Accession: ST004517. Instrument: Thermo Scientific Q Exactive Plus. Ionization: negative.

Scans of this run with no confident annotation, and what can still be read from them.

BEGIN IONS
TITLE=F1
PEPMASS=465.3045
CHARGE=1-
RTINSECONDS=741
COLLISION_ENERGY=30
465.304 100 C27H45O4S- (precursor)
96.960 77 HO4S-
67.908 7
73.029 3 C3H5O2-
421.292 1
435.316 1
407.278 1
441.061 1
355.822 1
END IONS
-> Likely cholesterol sulfate, CC(C)CCCC(C)C1CCC2C3CC=C4CC(OS(=O)(=O)O)CCC4(C)C3CCC12C or a close isomer (C27H46O4S, [M-H]-). (p = 0.82).
Chance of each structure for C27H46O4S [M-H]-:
- cholesterol sulfate, CC(C)CCCC(C)C1CCC2C3CC=C4CC(OS(=O)(=O)O)CCC4(C)C3CCC12C (0.42)
- CC(CCC(C)(C)C)C1CCC2C3CC=C4CC(OS(=O)(=O)O)CCC4(C)C3CCC12C (0.04)
- CC(C)CCCC(C)C1CC2C3CC=C4CC(OS(=O)(=O)O)CCC4(C)C3CCC2(C)C1 (0.03)
- CC(C)CCCC(C)C1CCC2C3CC=C4CCCC(OS(=O)(=O)O)C4(C)C3CCC12C (0.03)
- something else (0.48)

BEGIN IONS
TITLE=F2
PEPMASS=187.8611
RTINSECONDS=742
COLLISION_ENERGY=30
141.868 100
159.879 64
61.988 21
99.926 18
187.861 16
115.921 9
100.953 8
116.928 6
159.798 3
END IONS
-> Likely inorganic or metal-containing ion. (p = 0.80)

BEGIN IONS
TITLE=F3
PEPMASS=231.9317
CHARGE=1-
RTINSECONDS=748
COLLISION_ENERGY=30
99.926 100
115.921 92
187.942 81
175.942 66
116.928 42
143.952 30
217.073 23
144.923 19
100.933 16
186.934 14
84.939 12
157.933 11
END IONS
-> Likely inorganic or metal-containing ion. (p = 0.80)

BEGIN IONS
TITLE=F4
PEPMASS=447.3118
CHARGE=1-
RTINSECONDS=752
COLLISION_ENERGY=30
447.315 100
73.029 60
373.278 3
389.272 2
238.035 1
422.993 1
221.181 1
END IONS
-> Tentative formulas, best first: C27H43O5- 0.69. The first would be C27H44O5 as [M-H]-.

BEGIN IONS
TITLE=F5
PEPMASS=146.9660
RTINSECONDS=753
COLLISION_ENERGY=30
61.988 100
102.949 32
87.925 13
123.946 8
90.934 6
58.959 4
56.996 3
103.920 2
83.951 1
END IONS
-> Likely inorganic or metal-containing ion. This scan alone may not settle the call. (p = 0.78) The spectrum may be mixed.

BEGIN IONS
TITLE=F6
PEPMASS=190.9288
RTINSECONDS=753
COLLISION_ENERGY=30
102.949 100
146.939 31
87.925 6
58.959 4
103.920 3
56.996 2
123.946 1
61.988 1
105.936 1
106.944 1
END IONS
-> Likely inorganic or metal-containing ion. (p = 0.80)

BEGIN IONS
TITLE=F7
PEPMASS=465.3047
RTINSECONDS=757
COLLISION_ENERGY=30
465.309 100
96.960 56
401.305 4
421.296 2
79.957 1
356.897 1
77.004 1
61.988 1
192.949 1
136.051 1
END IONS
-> Tentative formulas, best first: C27H45O4S- 0.75. The first would be C27H46O4S as [M-H]-. If C27H45O4S-: main product ions: 401.305 C26H41O3-, 96.960 HO4S-.

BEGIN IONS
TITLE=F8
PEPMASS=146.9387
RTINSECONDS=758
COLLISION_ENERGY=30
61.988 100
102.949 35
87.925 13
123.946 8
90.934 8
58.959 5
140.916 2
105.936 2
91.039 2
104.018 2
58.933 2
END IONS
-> Likely inorganic or metal-containing ion. This scan alone may not settle the call. (p = 0.78) The spectrum may be mixed.

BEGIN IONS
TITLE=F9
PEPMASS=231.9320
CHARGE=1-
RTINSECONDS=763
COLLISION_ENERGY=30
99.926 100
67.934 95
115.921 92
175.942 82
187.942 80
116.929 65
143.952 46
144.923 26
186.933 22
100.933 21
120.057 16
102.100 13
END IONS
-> Likely inorganic or metal-containing ion. (p = 0.80)

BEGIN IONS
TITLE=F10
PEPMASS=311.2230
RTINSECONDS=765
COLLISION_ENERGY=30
311.223 100 C18H31O4- (precursor)
293.213 33 C18H29O3- (H2O lost)
211.134 12 C12H19O3-
183.012 9
294.216 6
171.103 5 C9H15O3-
197.119 4 C11H17O3-
139.112 4 C9H15O-
193.152 4
59.014 4 C2H3O2-
END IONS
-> Likely formula C18H32O4 ([M-H]-, ion C18H31O4-). Class: Fatty Acyls. (p = 0.95)

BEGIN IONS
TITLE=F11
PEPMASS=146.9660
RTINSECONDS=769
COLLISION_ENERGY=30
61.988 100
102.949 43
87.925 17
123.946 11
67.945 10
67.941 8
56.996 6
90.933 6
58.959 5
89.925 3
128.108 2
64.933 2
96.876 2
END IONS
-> Likely inorganic or metal-containing ion. (p = 0.80) The spectrum may be mixed.

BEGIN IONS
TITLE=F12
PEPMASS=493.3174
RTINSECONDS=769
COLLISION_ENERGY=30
493.316 100 C28H45O7- (precursor)
447.311 78 C27H43O5- (CH2O2 lost)
96.960 25
177.092 18 C11H13O2-
152.996 16
78.959 12
109.087 9
141.064 9
224.096 9
256.756 9
END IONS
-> The ion is C28H45O7-. Class: Steroids and steroid derivatives. This scan alone may not settle the call. (p = 0.94)

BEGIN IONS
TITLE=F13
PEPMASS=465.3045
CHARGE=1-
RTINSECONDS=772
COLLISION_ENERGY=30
465.304 100 C27H45O4S- (precursor)
96.960 54 HO4S-
67.993 7
67.997 3
196.984 3
250.806 1
176.193 1
60.950 1
END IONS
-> Tentatively cholesterol sulfate, CC(C)CCCC(C)C1CCC2C3CC=C4CC(OS(=O)(=O)O)CCC4(C)C3CCC12C or a related isomer (C27H46O4S, [M-H]-). Class: Steroids and steroid derivatives. This scan alone may not settle the call. (p = 0.58).
Chance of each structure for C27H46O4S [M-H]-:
- cholesterol sulfate, CC(C)CCCC(C)C1CCC2C3CC=C4CC(OS(=O)(=O)O)CCC4(C)C3CCC12C (0.37)
- CC(CCC(C)(C)C)C1CCC2C3CC=C4CC(OS(=O)(=O)O)CCC4(C)C3CCC12C (0.08)
- CC(C)CCCC(C)C1CC2C3CC=C4CC(OS(=O)(=O)O)CCC4(C)C3CCC2(C)C1 (0.07)
- 5a-cholest-7-en-3b-ol sulfate, CC(C)CCCC(C)C1CCC2C3=CCC4CC(OS(=O)(=O)O)CCC4(C)C3CCC21C (0.03)
- something else (0.45)

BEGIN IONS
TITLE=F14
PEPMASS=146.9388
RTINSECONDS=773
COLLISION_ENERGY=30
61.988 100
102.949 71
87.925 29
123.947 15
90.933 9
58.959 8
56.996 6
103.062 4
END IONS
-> Likely inorganic or metal-containing ion. (p = 0.80)

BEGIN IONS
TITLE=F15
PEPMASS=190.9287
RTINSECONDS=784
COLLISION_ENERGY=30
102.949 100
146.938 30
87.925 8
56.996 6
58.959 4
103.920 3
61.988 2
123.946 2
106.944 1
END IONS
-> Likely inorganic or metal-containing ion. (p = 0.80)
